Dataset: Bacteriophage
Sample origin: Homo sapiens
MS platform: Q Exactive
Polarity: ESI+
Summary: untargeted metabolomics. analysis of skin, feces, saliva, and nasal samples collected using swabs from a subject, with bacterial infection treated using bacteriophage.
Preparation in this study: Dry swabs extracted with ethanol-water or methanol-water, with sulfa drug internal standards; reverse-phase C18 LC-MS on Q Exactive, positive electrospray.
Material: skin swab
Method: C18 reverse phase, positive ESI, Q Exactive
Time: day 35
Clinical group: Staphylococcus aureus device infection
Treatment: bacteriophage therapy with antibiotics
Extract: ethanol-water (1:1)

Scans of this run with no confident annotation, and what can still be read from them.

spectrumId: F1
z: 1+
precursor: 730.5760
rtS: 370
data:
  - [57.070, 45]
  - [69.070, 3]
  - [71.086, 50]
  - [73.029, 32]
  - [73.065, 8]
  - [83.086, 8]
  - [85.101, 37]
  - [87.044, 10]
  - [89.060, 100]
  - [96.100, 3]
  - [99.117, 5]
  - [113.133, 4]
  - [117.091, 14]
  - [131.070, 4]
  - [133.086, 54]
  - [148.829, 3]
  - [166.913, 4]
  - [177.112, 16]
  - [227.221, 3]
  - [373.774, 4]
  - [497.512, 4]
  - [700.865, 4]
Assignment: Fragments with one fitting formula: 133.086 C6H13O3+, 117.091 C6H13O2+, 89.060 C4H9O2+, 87.044 C4H7O2+, 85.101 C6H13+, 83.086 C6H11+, 73.065 C4H9O+, 73.029 C3H5O2+, 71.086 C5H11+. Commonly read as 133.086 (polyethylene glycol unit), 89.060 (polyethylene glycol unit), though other structures fit.

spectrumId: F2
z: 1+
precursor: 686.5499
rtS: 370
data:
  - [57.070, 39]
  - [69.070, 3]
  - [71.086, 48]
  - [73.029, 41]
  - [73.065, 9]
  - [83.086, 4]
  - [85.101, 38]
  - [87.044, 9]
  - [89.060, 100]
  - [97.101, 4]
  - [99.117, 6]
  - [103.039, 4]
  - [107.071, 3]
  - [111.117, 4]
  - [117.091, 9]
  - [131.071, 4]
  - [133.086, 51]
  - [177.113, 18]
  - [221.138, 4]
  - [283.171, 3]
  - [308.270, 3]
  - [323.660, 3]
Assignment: Fragments with one fitting formula: 133.086 C6H13O3+, 117.091 C6H13O2+, 99.117 C7H15+, 89.060 C4H9O2+, 87.044 C4H7O2+, 85.101 C6H13+, 73.065 C4H9O+, 73.029 C3H5O2+, 71.086 C5H11+. Commonly read as 133.086 (polyethylene glycol unit), 89.060 (polyethylene glycol unit), though other structures fit.

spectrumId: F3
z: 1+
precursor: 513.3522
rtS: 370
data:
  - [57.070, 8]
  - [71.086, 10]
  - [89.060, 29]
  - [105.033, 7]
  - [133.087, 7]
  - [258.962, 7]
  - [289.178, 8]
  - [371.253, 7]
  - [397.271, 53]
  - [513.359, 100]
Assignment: Fragments with one fitting formula: 89.060 C4H9O2+, 71.086 C5H11+. Commonly read as 89.060 (polyethylene glycol unit), though other structures fit.

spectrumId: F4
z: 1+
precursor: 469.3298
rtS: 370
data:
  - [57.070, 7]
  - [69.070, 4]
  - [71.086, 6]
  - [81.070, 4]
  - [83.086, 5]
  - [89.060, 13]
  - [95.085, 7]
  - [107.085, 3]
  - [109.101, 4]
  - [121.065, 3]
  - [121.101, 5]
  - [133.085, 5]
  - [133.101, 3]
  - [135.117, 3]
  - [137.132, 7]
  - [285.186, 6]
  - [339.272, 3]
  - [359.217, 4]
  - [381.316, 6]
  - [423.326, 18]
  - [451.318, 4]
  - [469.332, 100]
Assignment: C28H46NaO4+; most likely C28H46O4 as [M+Na]+. No structure assigned. A better scan would help confirm this. (p = 0.71).
Peaks:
469.332 C28H46NaO4+ (precursor)
451.318 C28H44NaO3+
137.132 C10H17+
135.117 C10H15+
133.101 C10H13+
121.101 C9H13+
121.065 C8H9O+
109.101 C8H13+
107.085 C8H11+
95.085 C7H11+
83.086 C6H11+
81.070 C6H9+
71.086 C5H11+
69.070 C5H9+
57.070 C4H9+

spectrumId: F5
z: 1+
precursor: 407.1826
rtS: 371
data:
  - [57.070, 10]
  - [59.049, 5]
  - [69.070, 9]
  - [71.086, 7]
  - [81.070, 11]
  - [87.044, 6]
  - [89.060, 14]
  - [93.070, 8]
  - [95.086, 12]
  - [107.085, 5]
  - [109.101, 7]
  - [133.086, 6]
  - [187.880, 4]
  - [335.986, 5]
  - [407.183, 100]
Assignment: Tentative composition C23H28NaO5+. A better scan would help confirm this. (p = 0.69).
Peaks:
407.183 C23H28NaO5+ (precursor)
109.101 C8H13+
107.085 C8H11+
95.086 C7H11+
93.070 C7H9+
87.044 C4H7O2+
81.070 C6H9+
71.086 C5H11+
69.070 C5H9+
59.049 C3H7O+
57.070 C4H9+

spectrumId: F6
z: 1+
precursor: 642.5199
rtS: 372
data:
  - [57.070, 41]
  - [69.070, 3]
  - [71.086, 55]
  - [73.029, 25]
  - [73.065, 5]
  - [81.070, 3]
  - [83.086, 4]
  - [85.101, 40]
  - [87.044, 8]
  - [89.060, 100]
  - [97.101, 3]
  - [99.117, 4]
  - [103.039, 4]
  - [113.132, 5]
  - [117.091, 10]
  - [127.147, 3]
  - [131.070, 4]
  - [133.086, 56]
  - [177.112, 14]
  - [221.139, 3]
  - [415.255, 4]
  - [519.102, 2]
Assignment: Fragments with one fitting formula: 133.086 C6H13O3+, 117.091 C6H13O2+, 89.060 C4H9O2+, 87.044 C4H7O2+, 85.101 C6H13+, 73.065 C4H9O+, 73.029 C3H5O2+, 71.086 C5H11+, 57.070 C4H9+. Commonly read as 133.086 (polyethylene glycol unit), 89.060 (polyethylene glycol unit), though other structures fit.

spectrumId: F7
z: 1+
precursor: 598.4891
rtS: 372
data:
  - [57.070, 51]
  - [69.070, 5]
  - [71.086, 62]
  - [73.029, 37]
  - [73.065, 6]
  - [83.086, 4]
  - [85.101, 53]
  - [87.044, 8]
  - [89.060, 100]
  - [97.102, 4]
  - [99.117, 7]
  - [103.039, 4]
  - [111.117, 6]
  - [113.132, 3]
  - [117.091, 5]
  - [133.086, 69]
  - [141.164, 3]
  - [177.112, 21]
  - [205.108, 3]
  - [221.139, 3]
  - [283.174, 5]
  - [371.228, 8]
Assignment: [M+NH4]+ of C31H64O9; a weak lead is CCCCCCCCCCCCCCCOCCOCCOCCOCCOCCOCCOCCOCCO or something close to it. Class: Organooxygen compounds. (p = 0.64).
Peaks:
371.228 C16H35O9+
283.174 C12H27O7+
117.091 C6H13O2+
111.117 C8H15+
103.039 C4H7O3+
99.117 C7H15+
87.044 C4H7O2+
85.101 C6H13+
83.086 C6H11+
73.065 C4H9O+
73.029 C3H5O2+
71.086 C5H11+
69.070 C5H9+
57.070 C4H9+
Chance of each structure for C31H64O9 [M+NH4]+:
64% CCCCCCCCCCCCCCCOCCOCCOCCOCCOCCOCCOCCOCCO
36% not listed

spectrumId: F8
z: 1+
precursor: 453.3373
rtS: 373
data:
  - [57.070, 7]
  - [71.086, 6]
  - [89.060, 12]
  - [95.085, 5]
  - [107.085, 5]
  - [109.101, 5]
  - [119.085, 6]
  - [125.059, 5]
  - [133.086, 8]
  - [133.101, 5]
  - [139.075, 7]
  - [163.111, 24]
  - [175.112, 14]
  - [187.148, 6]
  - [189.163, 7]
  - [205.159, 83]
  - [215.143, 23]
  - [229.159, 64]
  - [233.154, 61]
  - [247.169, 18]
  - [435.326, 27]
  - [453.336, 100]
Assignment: Ion formula C30H45O3+; adduct and structure open. A better scan would help confirm this. (p = 0.96).
Peaks:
453.336 C30H45O3+ (precursor)
435.326 C30H43O2+
247.169 C16H23O2+
233.154 C15H21O2+
229.159 C16H21O+
215.143 C15H19O+
205.159 C14H21O+
189.163 C14H21+
187.148 C14H19+
175.112 C12H15O+
163.111 C11H15O+
139.075 C8H11O2+
133.101 C10H13+
125.059 C7H9O2+
119.085 C9H11+
109.101 C8H13+
107.085 C8H11+
95.085 C7H11+
71.086 C5H11+
57.070 C4H9+

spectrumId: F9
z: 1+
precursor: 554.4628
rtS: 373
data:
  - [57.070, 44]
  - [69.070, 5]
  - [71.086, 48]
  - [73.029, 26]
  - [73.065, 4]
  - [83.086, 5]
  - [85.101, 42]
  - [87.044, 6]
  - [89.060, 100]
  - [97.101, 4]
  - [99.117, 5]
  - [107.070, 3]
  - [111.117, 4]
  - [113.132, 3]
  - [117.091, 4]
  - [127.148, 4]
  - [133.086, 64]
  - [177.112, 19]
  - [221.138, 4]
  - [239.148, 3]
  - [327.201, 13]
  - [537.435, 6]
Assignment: [M+NH4]+ of C29H60O8; a weak lead is CCCCCCCCCCCCCCCOCCOCCOCCOCCOCCOCCOCCO or something close to it. Class: Organooxygen compounds. (p = 0.65).
Peaks:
537.435 C29H61O8+
327.201 C14H31O8+
117.091 C6H13O2+
111.117 C8H15+
99.117 C7H15+
87.044 C4H7O2+
85.101 C6H13+
83.086 C6H11+
73.029 C3H5O2+
71.086 C5H11+
69.070 C5H9+
57.070 C4H9+
Chance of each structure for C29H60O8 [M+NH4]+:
65% CCCCCCCCCCCCCCCOCCOCCOCCOCCOCCOCCOCCO
35% not listed

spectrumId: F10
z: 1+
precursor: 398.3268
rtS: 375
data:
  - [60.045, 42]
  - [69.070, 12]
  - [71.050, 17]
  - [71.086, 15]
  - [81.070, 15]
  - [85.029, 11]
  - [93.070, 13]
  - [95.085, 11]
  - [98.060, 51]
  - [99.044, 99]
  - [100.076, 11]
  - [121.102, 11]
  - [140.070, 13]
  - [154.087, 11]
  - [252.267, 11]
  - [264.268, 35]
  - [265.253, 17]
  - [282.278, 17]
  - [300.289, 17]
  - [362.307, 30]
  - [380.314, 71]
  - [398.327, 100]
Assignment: A weak lead: Cer 23:1;O4, C23H45NO5, [M+H-H2O]+. (p = 0.71).
Peaks:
398.327 C23H44NO4+ (precursor)
300.289 C18H38NO2+
282.278 C18H36NO+
265.253 C18H33O+
264.268 C18H34N+
154.087 C8H12NO2+
140.070 C7H10NO2+
121.102 C9H13+
100.076 C5H10NO+
99.044 C5H7O2+
98.060 C5H8NO+
95.085 C7H11+
93.070 C7H9+
85.029 C4H5O2+
81.070 C6H9+
71.086 C5H11+
71.050 C4H7O+
69.070 C5H9+
60.045 C2H6NO+

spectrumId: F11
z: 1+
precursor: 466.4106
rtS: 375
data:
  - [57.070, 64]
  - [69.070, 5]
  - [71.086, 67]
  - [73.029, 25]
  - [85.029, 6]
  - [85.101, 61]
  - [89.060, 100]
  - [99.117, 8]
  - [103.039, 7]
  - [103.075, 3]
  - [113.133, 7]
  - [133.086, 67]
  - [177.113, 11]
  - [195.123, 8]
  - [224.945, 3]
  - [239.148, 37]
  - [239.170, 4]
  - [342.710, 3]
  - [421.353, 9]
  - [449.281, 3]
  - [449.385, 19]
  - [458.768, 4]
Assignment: [M+NH4]+ of C25H52O6; a weak lead is CCCCCCCCCCCCCCCOCCOCCOCCOCCOCCO or something close to it. Class: Organooxygen compounds. (p = 0.56).
Peaks:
421.353 C23H49O6+
239.148 C10H23O6+
195.123 C8H19O5+
113.133 C8H17+
103.039 C4H7O3+
99.117 C7H15+
85.101 C6H13+
85.029 C4H5O2+
73.029 C3H5O2+
71.086 C5H11+
69.070 C5H9+
57.070 C4H9+
Chance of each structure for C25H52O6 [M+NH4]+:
56% CCCCCCCCCCCCCCCOCCOCCOCCOCCOCCO
44% not listed

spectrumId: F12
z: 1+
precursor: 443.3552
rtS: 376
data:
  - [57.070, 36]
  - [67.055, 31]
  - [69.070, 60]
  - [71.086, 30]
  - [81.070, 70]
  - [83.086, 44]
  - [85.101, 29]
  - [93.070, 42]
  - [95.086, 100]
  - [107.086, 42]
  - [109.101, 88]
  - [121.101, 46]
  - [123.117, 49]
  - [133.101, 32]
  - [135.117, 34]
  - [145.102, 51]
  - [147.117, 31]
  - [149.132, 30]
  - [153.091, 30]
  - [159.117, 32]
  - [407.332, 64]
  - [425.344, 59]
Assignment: Precursor loses H2O to 425.344. Ranked ion formulas (unconfirmed): C26H51O3S+, score 0.95. If C26H51O3S+: fragments: 425.344 C26H49O2S+, 159.117 C12H15+, 153.091 C9H13O2+, 149.132 C11H17+, 147.117 C11H15+, 145.102 C11H13+, 135.117 C10H15+, 133.101 C10H13+, 123.117 C9H15+, 121.101 C9H13+, 109.101 C8H13+, 107.086 C8H11+, 95.086 C7H11+, 93.070 C7H9+, 85.101 C6H13+, 83.086 C6H11+, 81.070 C6H9+, 71.086 C5H11+, 69.070 C5H9+, 67.055 C5H7+, 57.070 C4H9+.

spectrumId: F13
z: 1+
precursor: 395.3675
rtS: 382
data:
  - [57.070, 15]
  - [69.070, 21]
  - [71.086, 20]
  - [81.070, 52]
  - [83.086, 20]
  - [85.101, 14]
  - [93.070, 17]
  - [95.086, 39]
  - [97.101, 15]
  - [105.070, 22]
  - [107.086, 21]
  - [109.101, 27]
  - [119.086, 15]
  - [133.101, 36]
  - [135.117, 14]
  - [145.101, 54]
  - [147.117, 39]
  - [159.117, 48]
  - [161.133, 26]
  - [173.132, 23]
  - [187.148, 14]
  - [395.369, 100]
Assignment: C29H47+; most likely C29H50O2 as [M+H-2H2O]+. No structure assigned. Class: Steroids and steroid derivatives. (p = 0.86).
Peaks:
395.369 C29H47+ (precursor)
187.148 C14H19+
173.132 C13H17+
161.133 C12H17+
159.117 C12H15+
147.117 C11H15+
145.101 C11H13+
135.117 C10H15+
133.101 C10H13+
119.086 C9H11+
109.101 C8H13+
107.086 C8H11+
105.070 C8H9+
97.101 C7H13+
95.086 C7H11+
93.070 C7H9+
85.101 C6H13+
83.086 C6H11+
81.070 C6H9+
71.086 C5H11+
69.070 C5H9+
57.070 C4H9+

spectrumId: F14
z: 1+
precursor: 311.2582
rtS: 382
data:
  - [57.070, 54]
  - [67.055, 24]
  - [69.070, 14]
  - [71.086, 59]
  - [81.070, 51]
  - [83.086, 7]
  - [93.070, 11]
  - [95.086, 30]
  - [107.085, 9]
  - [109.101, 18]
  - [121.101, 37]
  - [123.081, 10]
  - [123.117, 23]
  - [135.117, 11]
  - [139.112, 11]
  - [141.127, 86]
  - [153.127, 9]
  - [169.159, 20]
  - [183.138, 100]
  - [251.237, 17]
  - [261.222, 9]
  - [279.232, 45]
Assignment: C19H35O3+; most likely C19H34O3 as [M+H]+. No structure assigned. (p = 0.79).
Peaks:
279.232 C18H31O2+
261.222 C18H29O+
251.237 C17H31O+
183.138 C11H19O2+
169.159 C11H21O+
153.127 C10H17O+
141.127 C9H17O+
139.112 C9H15O+
135.117 C10H15+
123.117 C9H15+
123.081 C8H11O+
121.101 C9H13+
109.101 C8H13+
107.085 C8H11+
95.086 C7H11+
93.070 C7H9+
83.086 C6H11+
81.070 C6H9+
71.086 C5H11+
69.070 C5H9+
67.055 C5H7+
57.070 C4H9+

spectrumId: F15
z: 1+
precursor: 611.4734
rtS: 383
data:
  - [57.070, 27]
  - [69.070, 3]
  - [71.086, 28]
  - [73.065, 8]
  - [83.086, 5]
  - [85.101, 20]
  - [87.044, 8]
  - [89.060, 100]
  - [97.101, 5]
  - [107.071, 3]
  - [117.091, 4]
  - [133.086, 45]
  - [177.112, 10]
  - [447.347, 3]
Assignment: [M+H]+ of C32H66O10; a weak lead is CCCCCCCCCCCCCCOCCOCCOCCOCCOCCOCCOCCOCCOCCO or something close to it. Class: Organooxygen compounds. (p = 0.56).
Peaks:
177.112 C8H17O4+
133.086 C6H13O3+
117.091 C6H13O2+
97.101 C7H13+
89.060 C4H9O2+
87.044 C4H7O2+
85.101 C6H13+
83.086 C6H11+
73.065 C4H9O+
71.086 C5H11+
57.070 C4H9+
Chance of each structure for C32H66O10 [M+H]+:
56% CCCCCCCCCCCCCCOCCOCCOCCOCCOCCOCCOCCOCCOCCO
44% not listed
